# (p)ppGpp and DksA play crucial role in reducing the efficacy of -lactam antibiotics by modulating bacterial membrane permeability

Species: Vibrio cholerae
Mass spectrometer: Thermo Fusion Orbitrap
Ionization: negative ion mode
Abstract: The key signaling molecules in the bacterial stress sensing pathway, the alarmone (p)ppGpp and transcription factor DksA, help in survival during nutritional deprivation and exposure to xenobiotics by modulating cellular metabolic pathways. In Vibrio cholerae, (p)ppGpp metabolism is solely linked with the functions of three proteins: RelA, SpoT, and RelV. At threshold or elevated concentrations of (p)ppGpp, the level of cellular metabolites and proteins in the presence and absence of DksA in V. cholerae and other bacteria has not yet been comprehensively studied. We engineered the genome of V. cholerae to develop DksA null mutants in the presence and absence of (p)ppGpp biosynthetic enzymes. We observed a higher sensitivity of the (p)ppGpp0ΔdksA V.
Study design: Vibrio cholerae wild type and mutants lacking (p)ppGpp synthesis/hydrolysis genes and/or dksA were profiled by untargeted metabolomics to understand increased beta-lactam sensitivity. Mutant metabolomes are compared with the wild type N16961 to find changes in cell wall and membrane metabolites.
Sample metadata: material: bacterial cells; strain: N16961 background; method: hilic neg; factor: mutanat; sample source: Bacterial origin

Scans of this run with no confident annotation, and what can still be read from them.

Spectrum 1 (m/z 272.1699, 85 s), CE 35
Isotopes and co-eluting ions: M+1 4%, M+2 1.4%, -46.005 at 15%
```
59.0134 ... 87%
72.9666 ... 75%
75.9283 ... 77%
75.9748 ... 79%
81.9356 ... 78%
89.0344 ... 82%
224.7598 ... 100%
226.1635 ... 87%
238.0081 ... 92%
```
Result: The ion is C13H23N2O4-. What was isolated is the M+1 isotope of that ion.

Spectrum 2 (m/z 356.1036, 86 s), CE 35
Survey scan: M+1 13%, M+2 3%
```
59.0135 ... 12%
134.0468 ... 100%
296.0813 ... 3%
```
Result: Likely 5'-methylthioadenosine, CSCC1OC(n2cnc3c(N)ncnc32)C(O)C1O (C11H15N5O3S, [M+CH3COO]-).
Peak formulas, by exact mass: 134.0468: C5H4N5- deprotonated adenine | 59.0135: C2H3O2-
Candidates for C11H15N5O3S [M+CH3COO]-, with the chance of each: 5'-methylthioadenosine, CSCC1OC(n2cnc3c(N)ncnc32)C(O)C1O, p=81% | other, p=19%

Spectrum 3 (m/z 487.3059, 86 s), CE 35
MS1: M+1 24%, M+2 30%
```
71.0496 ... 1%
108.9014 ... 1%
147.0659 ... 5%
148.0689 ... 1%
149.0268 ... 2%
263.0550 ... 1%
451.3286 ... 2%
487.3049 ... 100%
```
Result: Losses from the precursor: HCl to 451.3286. Candidate ion formulas, none certain: C24H44ClN4O4-, score 0.08. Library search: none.

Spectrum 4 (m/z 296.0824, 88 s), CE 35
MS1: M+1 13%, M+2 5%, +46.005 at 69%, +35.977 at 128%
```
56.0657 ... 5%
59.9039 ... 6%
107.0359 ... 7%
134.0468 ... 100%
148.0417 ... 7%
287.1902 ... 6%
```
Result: Tentatively 5'-methylthioadenosine, CSCC1OC(n2cnc3c(N)ncnc32)C(O)C1O (C11H15N5O3S, [M-H]-).
Peak formulas, by exact mass: 134.0468: C5H4N5- (loss of C6H10O3S) | 107.0359: C4H3N4- (loss of C7H11NO3S)
Candidates for C11H15N5O3S [M-H]-, with the chance of each: 5'-methylthioadenosine, CSCC1OC(n2cnc3c(N)ncnc32)C(O)C1O, p=56% | CSC1C(O)C(CO)OC1n1cnc2c(N)ncnc21, p=8% | 2-(6-aminopurin-9-yl)-5-(2-sulfanylethyl)oxolane-3,4-diol, Nc1ncnc2c1ncn2C1OC(CCS)C(O)C1O, p=4% | other, p=32%

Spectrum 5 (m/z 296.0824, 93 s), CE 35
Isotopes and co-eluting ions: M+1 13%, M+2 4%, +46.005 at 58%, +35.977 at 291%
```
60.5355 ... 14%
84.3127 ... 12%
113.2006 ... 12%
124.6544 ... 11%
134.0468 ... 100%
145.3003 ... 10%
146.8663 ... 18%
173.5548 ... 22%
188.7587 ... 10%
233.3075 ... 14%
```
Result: The ion is C11H14N5O3S-. A better scan would help confirm this. Some main peaks are unassigned, so the spectrum may be mixed.

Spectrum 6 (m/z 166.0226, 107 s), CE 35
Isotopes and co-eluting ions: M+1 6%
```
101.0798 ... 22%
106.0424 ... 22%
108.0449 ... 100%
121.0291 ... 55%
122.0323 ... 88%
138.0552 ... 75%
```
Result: The ion is C8H5O4-. What was isolated is the M+1 isotope of that ion.

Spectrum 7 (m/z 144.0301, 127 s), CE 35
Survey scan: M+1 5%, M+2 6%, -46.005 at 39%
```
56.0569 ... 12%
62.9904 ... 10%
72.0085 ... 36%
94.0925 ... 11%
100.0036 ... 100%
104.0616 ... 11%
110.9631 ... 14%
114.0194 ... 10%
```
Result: Ion formula probably C5H6NO4-.
Peak formulas, by exact mass: 114.0194: C4H4NO3- (loss of CH2O) | 100.0036: C3H2NO3- (loss of C2H4O) | 72.0085: C2H2NO2- (loss of C3H4O2)

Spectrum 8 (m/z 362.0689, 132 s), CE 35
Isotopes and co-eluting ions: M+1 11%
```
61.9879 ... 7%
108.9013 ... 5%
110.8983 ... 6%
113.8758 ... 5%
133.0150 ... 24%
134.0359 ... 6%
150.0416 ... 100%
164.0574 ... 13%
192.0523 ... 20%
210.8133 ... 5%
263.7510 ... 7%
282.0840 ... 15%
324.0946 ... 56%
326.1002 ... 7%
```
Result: Ion C12H15ClN5O6-, likely [M+Cl]- of C12H15N5O6; structure open. Likely class: Purine nucleosides. What was isolated is the M+2 isotope of that ion.
